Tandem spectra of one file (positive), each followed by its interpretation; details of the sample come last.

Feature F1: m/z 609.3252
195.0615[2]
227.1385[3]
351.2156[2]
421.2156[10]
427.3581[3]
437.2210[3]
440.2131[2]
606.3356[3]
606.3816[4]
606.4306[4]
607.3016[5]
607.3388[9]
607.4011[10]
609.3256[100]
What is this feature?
Tentative composition C30H50NaO11+. Another ion of the same compound would help confirm this. Observed at 5.4 min.

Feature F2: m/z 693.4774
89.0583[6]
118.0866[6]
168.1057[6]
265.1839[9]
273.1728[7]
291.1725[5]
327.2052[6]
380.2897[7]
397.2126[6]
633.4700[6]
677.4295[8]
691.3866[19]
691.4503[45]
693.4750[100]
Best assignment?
Unassigned. Observed at 6.0 min.

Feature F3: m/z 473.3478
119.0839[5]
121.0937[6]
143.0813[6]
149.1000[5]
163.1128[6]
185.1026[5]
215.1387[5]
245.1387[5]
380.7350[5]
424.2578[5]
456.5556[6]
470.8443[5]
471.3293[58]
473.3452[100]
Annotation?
Small ions: 143.0813 C6H11N2O2+. Observed at 6.0 min.

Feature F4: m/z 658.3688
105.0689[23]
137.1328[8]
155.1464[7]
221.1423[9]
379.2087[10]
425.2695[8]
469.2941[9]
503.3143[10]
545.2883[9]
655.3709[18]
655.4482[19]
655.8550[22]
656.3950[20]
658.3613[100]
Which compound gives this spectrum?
Small ions: 105.0689 C8H9+. Observed at 6.0 min.

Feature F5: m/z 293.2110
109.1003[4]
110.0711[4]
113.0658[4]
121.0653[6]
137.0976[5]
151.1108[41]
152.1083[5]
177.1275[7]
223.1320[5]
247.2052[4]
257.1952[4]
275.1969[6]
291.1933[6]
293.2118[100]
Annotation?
Neutral losses: CH2O2 to 247.2052. Ranked ion formulas (unconfirmed): C18H29O3+ 0.93. If C18H29O3+: fragments: 247.2052 C17H27O+, 223.1320 C13H19O3+, 177.1275 C12H17O+, 151.1108 C10H15O+, 121.0653 C8H9O+, 109.1003 C8H13+. Observed at 5.5 min.

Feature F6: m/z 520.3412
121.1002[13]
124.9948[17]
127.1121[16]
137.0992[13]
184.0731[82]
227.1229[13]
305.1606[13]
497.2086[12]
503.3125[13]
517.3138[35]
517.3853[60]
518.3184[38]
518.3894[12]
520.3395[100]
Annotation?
Ion formula C26H51NO7P+; adduct and structure open. A better scan would help confirm this. Observed at 5.6 min.

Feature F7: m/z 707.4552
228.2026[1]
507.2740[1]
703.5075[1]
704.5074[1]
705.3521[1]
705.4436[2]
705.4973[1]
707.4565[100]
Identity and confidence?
Tentative composition C34H68NaO13+. A better scan would help confirm this. Observed at 6.1 min.

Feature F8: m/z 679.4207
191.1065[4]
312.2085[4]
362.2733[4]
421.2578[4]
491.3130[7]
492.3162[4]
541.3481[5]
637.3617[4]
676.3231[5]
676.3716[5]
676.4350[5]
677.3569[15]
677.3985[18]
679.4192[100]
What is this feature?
Tentative composition C39H60NaO8+. A better scan would help confirm this. Observed at 5.6 min.

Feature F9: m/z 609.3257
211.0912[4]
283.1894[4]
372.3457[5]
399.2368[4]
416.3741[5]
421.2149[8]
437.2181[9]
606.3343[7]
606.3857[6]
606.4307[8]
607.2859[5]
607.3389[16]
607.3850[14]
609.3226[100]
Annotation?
Tentative composition C30H50NaO11+. Another ion of the same compound would help confirm this. Observed at 5.4 min.

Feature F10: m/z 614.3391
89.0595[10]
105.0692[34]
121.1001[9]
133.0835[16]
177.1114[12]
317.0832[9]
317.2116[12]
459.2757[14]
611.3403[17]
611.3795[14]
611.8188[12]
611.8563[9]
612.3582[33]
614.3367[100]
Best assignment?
Small ions: 121.1001 C9H13+, 105.0692 C8H9+, 89.0595 C4H9O2+. Commonly read as 89.0595 (polyethylene glycol unit), though other structures fit. Observed at 6.0 min.

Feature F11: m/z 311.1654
85.1009[3]
91.0491[5]
127.1119[4]
135.0439[100] C8H7O2+ (C12H16O lost)
136.0472[12]
161.0963[53] C11H13O+ (C9H10O2 lost)
162.0991[3]
183.1288[3]
291.1975[3]
292.2076[3]
309.1703[3]
Identity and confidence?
[M+H]+ of C20H22O3; best candidate, uncertain: Avobenzone, COc1ccc(C(=O)CC(=O)c2ccc(C(C)(C)C)cc2)cc1. A better scan would help confirm this. Observed at 5.8 min.
Possible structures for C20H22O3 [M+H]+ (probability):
Avobenzone, COc1ccc(C(=O)CC(=O)c2ccc(C(C)(C)C)cc2)cc1 (54%)
other (46%)

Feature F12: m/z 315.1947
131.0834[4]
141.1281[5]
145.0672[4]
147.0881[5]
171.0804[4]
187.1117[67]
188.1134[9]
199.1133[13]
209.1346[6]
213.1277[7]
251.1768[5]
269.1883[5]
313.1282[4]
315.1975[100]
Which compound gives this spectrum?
Ranked ion formulas (unconfirmed): C20H27O3+ 0.34. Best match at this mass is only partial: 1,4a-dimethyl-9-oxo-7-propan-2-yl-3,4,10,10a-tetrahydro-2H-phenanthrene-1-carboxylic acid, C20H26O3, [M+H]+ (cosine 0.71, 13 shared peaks). Observed at 5.5 min.

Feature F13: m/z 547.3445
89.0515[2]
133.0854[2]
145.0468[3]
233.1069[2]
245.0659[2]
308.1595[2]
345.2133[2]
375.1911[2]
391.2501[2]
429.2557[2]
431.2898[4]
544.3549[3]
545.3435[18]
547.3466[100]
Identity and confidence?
Small ions: 133.0854 C6H13O3+. Observed at 5.5 min.

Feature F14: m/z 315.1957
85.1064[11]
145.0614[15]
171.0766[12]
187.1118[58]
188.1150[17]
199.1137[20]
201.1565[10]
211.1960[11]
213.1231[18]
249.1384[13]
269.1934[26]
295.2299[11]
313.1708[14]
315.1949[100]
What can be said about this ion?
Tentatively CC(C)c1ccc2c(c1)C(=O)CC1C(C)(C(=O)O)CCCC21C or a related isomer (C20H26O3, [M+H]+). Observed at 5.5 min.

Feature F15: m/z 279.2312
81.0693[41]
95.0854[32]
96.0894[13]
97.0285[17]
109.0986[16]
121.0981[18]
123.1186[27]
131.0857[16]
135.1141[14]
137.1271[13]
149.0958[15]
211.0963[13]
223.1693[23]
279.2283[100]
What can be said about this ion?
Small ions: 149.0958 C10H13O+, 97.0285 C5H5O2+, 95.0854 C7H11+, 81.0693 C6H9+. Observed at 5.8 min.

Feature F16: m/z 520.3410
124.9967[6]
177.1077[4]
184.0725[100] C5H15NO4P+
227.1359[5]
279.1301[4]
305.1573[5]
305.2143[6]
405.2574[4]
489.3572[4]
517.2202[4]
517.3069[17]
517.3591[7]
518.3252[17]
520.3400[65] C26H51NO7P+ precursor
What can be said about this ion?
Likely formula C26H50NO7P ([M+H]+, ion C26H51NO7P+). Observed at 5.7 min.

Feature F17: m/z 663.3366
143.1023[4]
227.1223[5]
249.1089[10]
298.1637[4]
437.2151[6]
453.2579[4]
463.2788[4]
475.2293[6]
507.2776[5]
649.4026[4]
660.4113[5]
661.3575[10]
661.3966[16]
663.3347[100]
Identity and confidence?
Tentative composition C33H52NaO12+. A better scan would help confirm this. Observed at 5.4 min.

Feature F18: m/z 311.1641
135.0433[100] C8H7O2+ (C12H16O lost)
136.0460[5]
161.0957[43] C11H13O+ (C9H10O2 lost)
162.0965[6]
311.1636[17] C20H23O3+ precursor
Annotation?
[M+H]+ of C20H22O3; best candidate, uncertain: Avobenzone, COc1ccc(C(=O)CC(=O)c2ccc(C(C)(C)C)cc2)cc1. A better scan would help confirm this. Observed at 5.8 min.
Possible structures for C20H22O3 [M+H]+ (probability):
Avobenzone, COc1ccc(C(=O)CC(=O)c2ccc(C(C)(C)C)cc2)cc1 (54%)
other (46%)

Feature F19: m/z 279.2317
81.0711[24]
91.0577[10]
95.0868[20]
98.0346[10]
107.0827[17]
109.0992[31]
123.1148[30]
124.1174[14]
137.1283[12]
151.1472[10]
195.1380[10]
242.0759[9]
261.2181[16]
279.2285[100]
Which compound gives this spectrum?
Small ions: 151.1472 C11H19+. Observed at 5.7 min.

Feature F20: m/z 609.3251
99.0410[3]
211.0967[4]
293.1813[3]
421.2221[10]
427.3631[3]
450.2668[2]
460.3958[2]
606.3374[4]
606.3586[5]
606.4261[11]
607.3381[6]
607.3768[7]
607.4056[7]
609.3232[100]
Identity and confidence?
Tentative composition C30H50NaO11+. Another ion of the same compound would help confirm this. Observed at 5.4 min.

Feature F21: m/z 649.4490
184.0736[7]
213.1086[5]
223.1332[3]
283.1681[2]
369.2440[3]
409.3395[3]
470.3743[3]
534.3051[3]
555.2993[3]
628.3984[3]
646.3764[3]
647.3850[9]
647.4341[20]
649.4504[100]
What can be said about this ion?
Unassigned. Observed at 6.1 min.

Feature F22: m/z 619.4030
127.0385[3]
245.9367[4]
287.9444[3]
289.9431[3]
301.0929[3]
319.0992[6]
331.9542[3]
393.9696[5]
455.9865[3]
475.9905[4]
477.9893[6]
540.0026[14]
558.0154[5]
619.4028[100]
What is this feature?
Tentative composition C30H60NaO11+. A better scan would help confirm this. Observed at 6.1 min.

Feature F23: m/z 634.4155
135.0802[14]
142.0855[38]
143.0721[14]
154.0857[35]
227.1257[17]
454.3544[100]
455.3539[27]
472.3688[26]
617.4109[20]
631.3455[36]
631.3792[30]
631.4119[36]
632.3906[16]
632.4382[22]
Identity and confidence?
Small ions: 154.0857 C8H12NO2+, 135.0802 C9H11O+. Observed at 5.8 min.

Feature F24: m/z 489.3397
85.0295[5]
123.0427[1] C7H7O2+
127.0360[3] C4H8NaO3+
133.0822[1]
159.1167[1] C12H15+
187.0599[17] C8H11O5+
188.0605[1]
258.1184[1]
419.1765[4]
437.1851[1]
442.1933[2]
469.2814[1]
487.3402[7]
489.3391[100] C24H50NaO8+ precursor
What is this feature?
Likely formula C24H50O8 ([M+Na]+, ion C24H50NaO8+). Another ion of the same compound would help confirm this. Observed at 5.7 min.

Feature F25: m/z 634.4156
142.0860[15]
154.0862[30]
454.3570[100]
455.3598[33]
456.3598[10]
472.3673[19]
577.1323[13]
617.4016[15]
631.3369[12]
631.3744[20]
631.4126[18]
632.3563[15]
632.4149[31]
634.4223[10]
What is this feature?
Small ions: 154.0862 C8H12NO2+, 142.0860 C7H12NO2+. Observed at 5.9 min.

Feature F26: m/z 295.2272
79.0547[21] C6H7+
81.0694[12] C6H9+
91.0536[10] C7H7+
99.0796[27] C6H11O+ (C12H20O2 lost)
107.0854[10] C8H11+ (C10H20O3 lost)
109.1013[10] C8H13+ (C10H18O3 lost)
121.1003[18] C9H13+ (C9H18O3 lost)
127.0706[11]
179.1419[61] C12H19O+ (C6H12O2 lost)
235.1676[13] C15H23O2+ (C3H8O lost)
277.2162[100] C18H29O2+ (H2O lost)
278.2202[27]
282.1347[10]
295.2262[13] C18H31O3+ precursor
Identity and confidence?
Likely formula C18H30O3 ([M+H]+, ion C18H31O3+). Observed at 5.9 min.

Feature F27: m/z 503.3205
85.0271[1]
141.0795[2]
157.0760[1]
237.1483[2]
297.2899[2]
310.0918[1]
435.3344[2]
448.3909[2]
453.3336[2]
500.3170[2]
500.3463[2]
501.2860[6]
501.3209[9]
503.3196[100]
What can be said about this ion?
Small ions: 157.0760 C10H9N2+. Observed at 5.4 min.

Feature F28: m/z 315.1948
145.0623[3]
157.0656[3]
171.0814[4]
187.0307[3]
187.1112[45] C13H15O+ (C7H12O2 lost)
188.1148[10]
199.1100[4] C14H15O+ (C6H12O2 lost)
213.1214[8]
227.1383[5]
269.1899[12] C19H25O+ (CH2O2 lost)
279.2263[3]
299.2003[5]
313.2360[3]
315.1956[100] C20H27O3+ precursor
Annotation?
Tentatively CC(C)c1ccc2c(c1)C(=O)CC1C(C)(C(=O)O)CCCC21C or a related isomer (C20H26O3, [M+H]+). Observed at 5.5 min.
Possible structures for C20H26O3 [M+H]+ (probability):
CC(C)c1ccc2c(c1)C(=O)CC1C(C)(C(=O)O)CCCC21C (41%)
CC(C)c1ccc2c(c1)C(=O)CC1C(C)(OC=O)CCCC21C (21%)
CC(C)c1ccc2c(c1)C(=O)C(O)C1C(C)(C=O)CCCC21C (10%)
other (28%)

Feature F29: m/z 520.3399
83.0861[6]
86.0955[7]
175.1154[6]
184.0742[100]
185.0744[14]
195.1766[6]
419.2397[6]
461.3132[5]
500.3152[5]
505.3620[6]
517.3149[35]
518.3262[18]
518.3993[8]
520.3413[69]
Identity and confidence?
Small ions: 86.0955 C5H12N+. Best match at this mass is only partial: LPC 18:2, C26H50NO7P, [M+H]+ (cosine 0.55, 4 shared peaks). Observed at 5.7 min.
